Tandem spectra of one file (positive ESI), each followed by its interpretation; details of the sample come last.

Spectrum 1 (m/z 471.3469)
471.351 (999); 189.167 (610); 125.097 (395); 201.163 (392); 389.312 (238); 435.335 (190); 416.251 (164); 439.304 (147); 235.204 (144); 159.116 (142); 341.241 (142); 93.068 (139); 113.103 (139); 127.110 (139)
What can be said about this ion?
By mass alone: 159.116 C12H15+. No formula scored well. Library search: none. It comes off at 5.4 min.

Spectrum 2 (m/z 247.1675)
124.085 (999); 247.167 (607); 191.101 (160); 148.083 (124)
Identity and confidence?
Tentative composition C12H19N6+. This scan alone may not settle the call. Some main peaks are unassigned, so the spectrum may be mixed. It comes off at 5.4 min.

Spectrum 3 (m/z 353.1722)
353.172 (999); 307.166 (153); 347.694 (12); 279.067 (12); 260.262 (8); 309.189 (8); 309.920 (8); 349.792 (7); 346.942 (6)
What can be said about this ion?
Tentative composition C20H26NaO4+. This scan alone may not settle the call. It comes off at 5.5 min.
Peak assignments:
  307.166 C19H24NaO2+
  353.172 precursor

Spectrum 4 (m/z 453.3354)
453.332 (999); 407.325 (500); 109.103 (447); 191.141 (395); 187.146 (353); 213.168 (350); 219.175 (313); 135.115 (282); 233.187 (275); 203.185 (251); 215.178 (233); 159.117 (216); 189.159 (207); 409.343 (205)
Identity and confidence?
Neutral losses: CO2 to 409.343. By mass alone: 159.117 C12H15+. No formula scored well. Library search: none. It comes off at 5.2 min.

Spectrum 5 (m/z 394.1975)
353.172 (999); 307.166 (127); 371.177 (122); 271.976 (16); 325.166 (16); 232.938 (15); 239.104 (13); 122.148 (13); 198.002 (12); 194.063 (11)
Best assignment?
Formula candidates: C19H28N3O6+, score 0.12. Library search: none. It comes off at 5.5 min.

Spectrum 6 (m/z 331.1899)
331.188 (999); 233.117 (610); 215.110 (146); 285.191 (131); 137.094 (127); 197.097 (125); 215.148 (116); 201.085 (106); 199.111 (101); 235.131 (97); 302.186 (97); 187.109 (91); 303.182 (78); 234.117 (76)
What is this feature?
Ion C20H27O4+, likely [M+H]+ of C20H26O4; structure open. It comes off at 5.4 min.

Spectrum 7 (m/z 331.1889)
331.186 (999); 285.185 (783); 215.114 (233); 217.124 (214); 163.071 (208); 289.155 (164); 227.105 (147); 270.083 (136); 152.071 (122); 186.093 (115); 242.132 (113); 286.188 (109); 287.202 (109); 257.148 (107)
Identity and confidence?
Neutral losses: CH2O2 to 285.185. By mass alone: 152.071 C8H10NO2+. No formula scored well. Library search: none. It comes off at 5.2 min.

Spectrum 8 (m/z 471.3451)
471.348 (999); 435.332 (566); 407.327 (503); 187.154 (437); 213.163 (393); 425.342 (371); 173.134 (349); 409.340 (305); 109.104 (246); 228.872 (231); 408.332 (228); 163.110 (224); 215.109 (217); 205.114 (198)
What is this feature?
The ion is C30H47O4+. Some main peaks are unassigned, so the spectrum may be mixed. It comes off at 5.2 min.

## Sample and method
Sample origin: Rosmarinus officinalis
Instrument: Maxis II qTOF
Method: Maxis II qTOF
Material: leaf
Setting: plant zone 6
Study: Rosmarinus officinalis - Rosemary plant - 3D molecular cartography
